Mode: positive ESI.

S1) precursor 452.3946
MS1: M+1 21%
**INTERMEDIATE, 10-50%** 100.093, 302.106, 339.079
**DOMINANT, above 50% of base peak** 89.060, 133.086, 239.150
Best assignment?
Likely CCCCCCCCCCCCCCOCCOCCOCCOCCOCCO or a close isomer (C24H50O6, [M+NH4]+). Likely class: Organooxygen compounds. Observed at 1318 s. Collision energy 30.
Structure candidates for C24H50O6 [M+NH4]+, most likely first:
- CCCCCCCCCCCCCCOCCOCCOCCOCCOCCO: 0.72
- none of these: 0.28

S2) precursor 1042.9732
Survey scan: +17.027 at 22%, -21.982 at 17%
**INTERMEDIATE, 10-50%** 123.117 [C9H15+], 189.985, 587.499, 745.705 [C49H93O4+]
**DOMINANT, above 50% of base peak** 109.101 [C8H13+], 615.544, 616.538, 730.677, 746.715
Best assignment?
Composition C67H128NO6+; not identified further. Likely class: Glycerolipids. Observed at 1318 s. Collision energy 30.

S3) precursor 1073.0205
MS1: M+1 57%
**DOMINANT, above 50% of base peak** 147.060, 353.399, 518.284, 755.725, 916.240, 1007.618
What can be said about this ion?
Best ion formula, uncertain: C69H134NO6+. Observed at 1319 s. Collision energy 30.

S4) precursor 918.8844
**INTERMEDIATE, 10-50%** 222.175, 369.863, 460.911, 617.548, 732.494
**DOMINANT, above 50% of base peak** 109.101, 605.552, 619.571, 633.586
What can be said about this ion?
Best ion formula, uncertain: C59H116NO5+. The spectrum may be mixed. Observed at 1318 s. Collision energy 30.

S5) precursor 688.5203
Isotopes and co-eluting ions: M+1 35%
**INTERMEDIATE, 10-50%** 87.044 [C4H7O2+], 158.049, 177.113, 331.395
**DOMINANT, above 50% of base peak** 89.060 [C4H9O2+], 133.086 [C6H13O3+]
Best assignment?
Likely formula C34H70O12 ([M+NH4]+, ion C34H74NO12+). Likely class: Organooxygen compounds. Observed at 1318 s. Collision energy 30.
Structure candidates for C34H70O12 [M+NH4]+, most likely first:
- CCCCCCCCCCCCOCCOCCOCCOCCOCCOCCOCCOCCOCCOCCOCCO: 0.36
- CCCCCCCCCCC(C)OCCOCCOCCOCCOCCOCCOCCOCCOCCOCCOCCO (in silico): 0.04
- none of these: 0.60

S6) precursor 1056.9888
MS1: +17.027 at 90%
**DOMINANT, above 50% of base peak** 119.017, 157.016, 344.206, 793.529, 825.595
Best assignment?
Best ion formula, uncertain: C68H130NO6+. A better scan would help confirm this. Much of the strong signal is not assigned to this ion. Observed at 1318 s. Collision energy 30.

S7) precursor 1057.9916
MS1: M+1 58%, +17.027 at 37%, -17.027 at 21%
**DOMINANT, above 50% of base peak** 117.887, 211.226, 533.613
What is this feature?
Best ion formula, uncertain: C68H130NO6+. What was isolated is the M+1 isotope of that ion. Observed at 1318 s. Collision energy 30.

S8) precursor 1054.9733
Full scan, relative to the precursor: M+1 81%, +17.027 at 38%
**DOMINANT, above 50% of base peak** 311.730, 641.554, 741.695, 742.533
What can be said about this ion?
Best ion formula, uncertain: C68H128NO6+. Observed at 1318 s. Collision energy 30.

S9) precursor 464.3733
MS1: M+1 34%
**MINOR, below 10%** 94.771, 130.957, 135.231, 214.300
**INTERMEDIATE, 10-50%** 88.112 [C5H14N+]
**DOMINANT, above 50% of base peak** 74.096 [C4H12N+]
What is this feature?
Composition C28H50NO4+; not identified further. Observed at 1317 s. Collision energy 30.

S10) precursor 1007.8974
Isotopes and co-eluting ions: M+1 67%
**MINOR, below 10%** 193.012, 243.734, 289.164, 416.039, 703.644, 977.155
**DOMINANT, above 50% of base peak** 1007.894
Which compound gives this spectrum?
Composition C64H120NaO6+; not identified further. This ion alone may not settle the call. Observed at 1318 s. Collision energy 30.

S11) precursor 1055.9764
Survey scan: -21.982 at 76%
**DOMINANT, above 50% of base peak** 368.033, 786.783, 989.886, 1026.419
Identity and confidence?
Best ion formula, uncertain: C68H128NO6+. What was isolated is the M+1 isotope of that ion. Observed at 1318 s. Collision energy 30.

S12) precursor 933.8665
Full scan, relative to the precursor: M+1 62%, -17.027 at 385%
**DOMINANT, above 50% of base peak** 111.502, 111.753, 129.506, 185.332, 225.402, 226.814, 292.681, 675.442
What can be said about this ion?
Best ion formula, uncertain: C59H114NO6+. What was isolated is the M+1 isotope of that ion. Observed at 1318 s. Collision energy 30.

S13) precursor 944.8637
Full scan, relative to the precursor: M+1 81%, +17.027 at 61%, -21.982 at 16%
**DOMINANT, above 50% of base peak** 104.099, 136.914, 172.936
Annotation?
Best ion formula, uncertain: C60H114NO6+. Much of the strong signal is not assigned to this ion. Observed at 1318 s. Collision energy 30.

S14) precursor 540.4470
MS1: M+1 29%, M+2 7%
**INTERMEDIATE, 10-50%** 87.108, 88.112, 104.954, 177.112, 307.683, 327.201 [C14H31O8+]
**DOMINANT, above 50% of base peak** 89.059, 133.086
Identity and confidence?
Tentatively CCCCCCCCCCCCCCOCCOCCOCCOCCOCCOCCOCCO or a related isomer (C28H58O8, [M+NH4]+). Likely class: Organooxygen compounds. Observed at 1319 s. Collision energy 30.
Structure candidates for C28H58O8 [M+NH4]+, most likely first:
- CCCCCCCCCCCCCCOCCOCCOCCOCCOCCOCCOCCO: 0.59
- none of these: 0.41

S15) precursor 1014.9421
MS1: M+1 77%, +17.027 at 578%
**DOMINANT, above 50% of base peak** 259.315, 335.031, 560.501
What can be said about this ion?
Best ion formula, uncertain: C65H124NO6+. Observed at 1317 s. Collision energy 30.

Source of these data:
MS platform: Thermo Orbitrap ID-X Tribrid
Study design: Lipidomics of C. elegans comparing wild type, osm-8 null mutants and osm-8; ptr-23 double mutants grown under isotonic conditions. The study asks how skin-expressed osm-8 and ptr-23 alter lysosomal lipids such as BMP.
Method: positive mode lipidomics, C18
Run type: pooled QC
Run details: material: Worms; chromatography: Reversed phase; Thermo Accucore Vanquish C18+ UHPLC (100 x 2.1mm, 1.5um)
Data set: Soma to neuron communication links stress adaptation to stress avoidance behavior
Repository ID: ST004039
